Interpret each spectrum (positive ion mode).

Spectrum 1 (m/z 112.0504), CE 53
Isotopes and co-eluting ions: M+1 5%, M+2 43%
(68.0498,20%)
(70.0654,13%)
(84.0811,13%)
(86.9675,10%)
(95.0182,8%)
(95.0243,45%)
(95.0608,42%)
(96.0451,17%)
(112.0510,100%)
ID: Mass differences fit NH3 to 95.0243. [M+H]+ of C4H5N3O; a weak lead is Cytosine, N=c1ccnc(O)[nH]1 or something close to it. Observed at 18.8 min.

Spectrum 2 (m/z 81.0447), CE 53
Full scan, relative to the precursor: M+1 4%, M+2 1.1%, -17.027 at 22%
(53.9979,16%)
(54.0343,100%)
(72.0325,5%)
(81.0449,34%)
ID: Mass differences fit HCN to 54.0343. Ion formula probably C4H5N2+. Observed at 18.8 min.
Candidates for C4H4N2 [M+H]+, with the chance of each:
Pyrimidine, c1cncnc1, p=0.14
Pyrazine, c1cnccn1, p=0.07
other, p=0.79

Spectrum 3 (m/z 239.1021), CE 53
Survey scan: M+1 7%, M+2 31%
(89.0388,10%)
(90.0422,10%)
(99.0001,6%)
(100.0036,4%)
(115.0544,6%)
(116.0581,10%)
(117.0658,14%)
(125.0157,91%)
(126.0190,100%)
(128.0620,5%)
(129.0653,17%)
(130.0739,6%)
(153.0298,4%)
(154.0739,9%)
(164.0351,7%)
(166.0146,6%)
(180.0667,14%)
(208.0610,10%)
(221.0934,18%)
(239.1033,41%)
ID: Mass differences fit H2O to 221.0934, CH5N to 208.0610. The ion is C13H17ClNO+. The selected precursor is its M+1 isotope peak. Observed at 18.8 min.

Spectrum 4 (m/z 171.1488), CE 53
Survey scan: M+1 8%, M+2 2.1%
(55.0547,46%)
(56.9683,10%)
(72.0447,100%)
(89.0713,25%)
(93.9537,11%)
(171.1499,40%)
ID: Peaks explained: 89.0713 C3H9N2O+, 72.0447 C3H6NO+, 55.0547 C4H7+. Likely formula C9H18N2O ([M+H]+, ion C9H19N2O+). Observed at 18.8 min.
Candidates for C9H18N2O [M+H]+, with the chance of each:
3-Cyclohexyl-1,1-dimethylurea, CN(C)C(=O)NC1CCCCC1, p=0.28
1-Cyclohexyl-3-ethylurea, CCNC(=O)NC1CCCCC1, p=0.07
other, p=0.65

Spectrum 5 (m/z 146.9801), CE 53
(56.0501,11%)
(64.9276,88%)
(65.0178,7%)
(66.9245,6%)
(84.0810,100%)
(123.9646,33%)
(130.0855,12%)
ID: Unassigned. The spectrum may be mixed. Observed at 18.8 min.

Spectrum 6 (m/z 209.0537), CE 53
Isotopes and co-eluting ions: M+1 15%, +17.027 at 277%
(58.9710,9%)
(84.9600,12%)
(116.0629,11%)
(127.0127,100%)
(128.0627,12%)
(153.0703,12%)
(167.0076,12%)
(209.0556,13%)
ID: Mass differences fit C3H6 to 167.0076. The ion is C12H12ClO+. The selected precursor is its M+2 isotope peak. Observed at 18.8 min.

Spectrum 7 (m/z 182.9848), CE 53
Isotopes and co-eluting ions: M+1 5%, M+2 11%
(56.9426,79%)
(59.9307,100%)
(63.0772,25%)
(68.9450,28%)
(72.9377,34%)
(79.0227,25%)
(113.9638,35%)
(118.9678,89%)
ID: Reads as inorganic or metal-containing ion. Observed at 18.9 min.

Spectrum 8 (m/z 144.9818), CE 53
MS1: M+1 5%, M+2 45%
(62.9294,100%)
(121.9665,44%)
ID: Reads as inorganic or metal-containing ion. Observed at 18.9 min.

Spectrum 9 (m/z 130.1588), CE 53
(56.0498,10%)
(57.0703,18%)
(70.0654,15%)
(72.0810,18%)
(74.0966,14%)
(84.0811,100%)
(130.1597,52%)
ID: Fragment formulas: 74.0966 C4H12N+, 72.0810 C4H10N+, 57.0703 C4H9+. Ion formula probably C8H20N+. The spectrum may be mixed. Observed at 18.9 min.

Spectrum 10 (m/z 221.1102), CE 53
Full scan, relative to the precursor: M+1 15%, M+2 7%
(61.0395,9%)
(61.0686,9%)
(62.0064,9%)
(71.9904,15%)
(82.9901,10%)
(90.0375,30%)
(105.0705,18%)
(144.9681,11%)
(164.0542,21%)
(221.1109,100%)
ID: [M+H]+ of C12H16N2S, probably Xylazine, Cc1cccc(C)c1NC1=NCCCS1. This scan alone may not settle the call. Observed at 18.9 min.
Candidates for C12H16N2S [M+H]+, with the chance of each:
Xylazine, Cc1cccc(C)c1NC1=NCCCS1, p=0.87
other, p=0.13

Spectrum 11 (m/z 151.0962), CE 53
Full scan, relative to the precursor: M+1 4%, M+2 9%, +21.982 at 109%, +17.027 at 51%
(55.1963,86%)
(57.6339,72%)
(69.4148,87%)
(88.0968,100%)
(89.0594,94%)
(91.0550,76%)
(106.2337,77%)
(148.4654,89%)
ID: Likely formula C6H14O4 ([M+H]+, ion C6H15O4+). Some main peaks are unassigned, so the spectrum may be mixed. Observed at 18.9 min.

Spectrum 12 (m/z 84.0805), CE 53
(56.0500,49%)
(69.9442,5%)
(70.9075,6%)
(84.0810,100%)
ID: Mass differences fit C2H4 to 56.0500. Likely formula C5H9N ([M+H]+, ion C5H10N+). The spectrum may be mixed. Observed at 18.9 min.
Candidates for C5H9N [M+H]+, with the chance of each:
Pentanenitrile, CCCCC#N, p=0.17
2-Methylbutyronitrile, CCC(C)C#N, p=0.06
other, p=0.77

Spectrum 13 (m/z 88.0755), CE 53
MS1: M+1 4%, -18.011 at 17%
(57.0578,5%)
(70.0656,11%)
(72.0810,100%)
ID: Mass differences fit H2O to 70.0656. Likely formula C4H9NO ([M+H]+, ion C4H10NO+). Observed at 18.9 min.

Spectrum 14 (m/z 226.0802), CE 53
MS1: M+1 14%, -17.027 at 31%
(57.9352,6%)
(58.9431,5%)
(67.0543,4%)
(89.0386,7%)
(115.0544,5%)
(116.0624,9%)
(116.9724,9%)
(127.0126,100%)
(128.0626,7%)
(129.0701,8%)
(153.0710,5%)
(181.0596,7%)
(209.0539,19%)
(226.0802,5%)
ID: Mass differences fit NH3 to 209.0539. The ion is C12H15ClNO+. The selected precursor is its M+2 isotope peak. Observed at 18.9 min.

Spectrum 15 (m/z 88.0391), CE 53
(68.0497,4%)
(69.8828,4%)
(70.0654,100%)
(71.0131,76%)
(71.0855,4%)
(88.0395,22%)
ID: Mass differences fit NH3 to 71.0131. The ion is C3H6NO2+. The spectrum may be mixed. Observed at 18.9 min.

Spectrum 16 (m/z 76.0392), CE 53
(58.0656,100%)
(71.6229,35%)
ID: Ion formula probably C2H6NO2+. This scan alone may not settle the call. Some main peaks are unassigned, so the spectrum may be mixed. Observed at 18.9 min.

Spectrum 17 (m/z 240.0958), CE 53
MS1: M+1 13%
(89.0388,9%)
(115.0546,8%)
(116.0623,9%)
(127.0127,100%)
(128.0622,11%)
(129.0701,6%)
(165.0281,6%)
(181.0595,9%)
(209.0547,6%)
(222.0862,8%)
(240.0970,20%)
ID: The ion is C13H17ClNO+. The selected precursor is its M+2 isotope peak. Observed at 19.0 min.

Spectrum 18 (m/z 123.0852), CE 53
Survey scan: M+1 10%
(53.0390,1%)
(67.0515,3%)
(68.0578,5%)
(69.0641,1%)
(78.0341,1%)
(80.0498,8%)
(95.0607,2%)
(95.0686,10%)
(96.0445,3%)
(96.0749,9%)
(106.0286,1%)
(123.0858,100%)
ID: Mass differences fit HCN to 96.0749. Observed at 19.0 min.

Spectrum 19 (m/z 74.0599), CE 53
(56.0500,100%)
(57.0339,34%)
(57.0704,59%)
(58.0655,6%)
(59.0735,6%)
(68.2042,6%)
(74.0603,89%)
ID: Mass differences fit NH3 to 57.0339, H2O to 56.0500. Main product ions: 57.0339 C3H5O+, 56.0500 C3H6N+. Tentatively Aminoacetone, CC(=O)CN (C3H7NO, [M+H]+). The spectrum may be mixed. Observed at 19.0 min.
Candidates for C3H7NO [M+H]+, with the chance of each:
Aminoacetone, CC(=O)CN, p=0.50
other, p=0.50

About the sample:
Source: Rattus norvegicus
Acquired on: Thermo Q Exactive Orbitrap
Sample metadata: material: serum; time: 3 weeks treatment; treatment: vehicle (saline); health: control (group housed); chromatography: HILIC; SeQuant ZIC-HILIC (150 x 2.1mm,5um); group: Control
Data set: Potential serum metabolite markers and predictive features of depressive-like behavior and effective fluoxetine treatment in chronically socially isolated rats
